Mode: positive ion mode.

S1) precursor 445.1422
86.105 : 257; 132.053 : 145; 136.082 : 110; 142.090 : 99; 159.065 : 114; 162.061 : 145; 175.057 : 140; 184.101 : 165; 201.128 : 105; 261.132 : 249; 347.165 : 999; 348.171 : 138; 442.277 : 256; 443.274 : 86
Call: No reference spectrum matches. No confident formula. Precursor loses H3PO4 to 347.165. RT 2.8 min.

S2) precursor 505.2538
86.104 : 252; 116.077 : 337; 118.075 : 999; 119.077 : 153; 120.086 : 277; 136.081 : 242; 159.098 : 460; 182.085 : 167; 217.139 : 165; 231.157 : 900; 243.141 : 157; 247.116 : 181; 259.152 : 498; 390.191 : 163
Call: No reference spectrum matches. No confident formula. RT 3.7 min.

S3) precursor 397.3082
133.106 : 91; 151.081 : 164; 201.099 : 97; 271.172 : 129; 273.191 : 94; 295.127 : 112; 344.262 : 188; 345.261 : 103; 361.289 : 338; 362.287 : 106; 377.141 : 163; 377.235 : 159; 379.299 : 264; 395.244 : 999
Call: Best ion formula, uncertain: C22H41N2O4+. This spectrum alone may not be enough to confirm it. RT 4.2 min.

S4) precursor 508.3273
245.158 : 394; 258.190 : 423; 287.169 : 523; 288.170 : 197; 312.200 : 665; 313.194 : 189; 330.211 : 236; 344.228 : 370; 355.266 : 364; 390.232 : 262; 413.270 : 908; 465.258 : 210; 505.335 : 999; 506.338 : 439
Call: Best ion formula, uncertain: C28H46NO7+. This spectrum alone may not be enough to confirm it. Much of the strong signal is not assigned to this ion. RT 5.2 min.

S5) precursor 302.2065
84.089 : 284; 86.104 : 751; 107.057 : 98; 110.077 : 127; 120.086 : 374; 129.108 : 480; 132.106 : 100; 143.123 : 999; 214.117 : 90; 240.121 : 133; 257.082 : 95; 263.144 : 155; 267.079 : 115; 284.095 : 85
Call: Best ion formula, uncertain: C14H28N3O4+. This scan alone may not settle the call. Much of the strong signal is not assigned to this ion. RT 3.4 min.

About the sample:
Species: Mus musculus
Mass spectrometer: impact
Study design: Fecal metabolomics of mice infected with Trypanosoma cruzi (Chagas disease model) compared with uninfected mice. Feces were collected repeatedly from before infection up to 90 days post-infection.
This injection: health: Chagas disease (infected); extract: 50% methanol; treatment: Trypanosoma cruzi infection (CL+Luc); time: day 64 post-infection; infection phase: post; material: feces; latitude and longitude as deposited: 32.84 N, 117.26 W; method: LC-MS C18 positive ESI, maXis Impact
MassIVE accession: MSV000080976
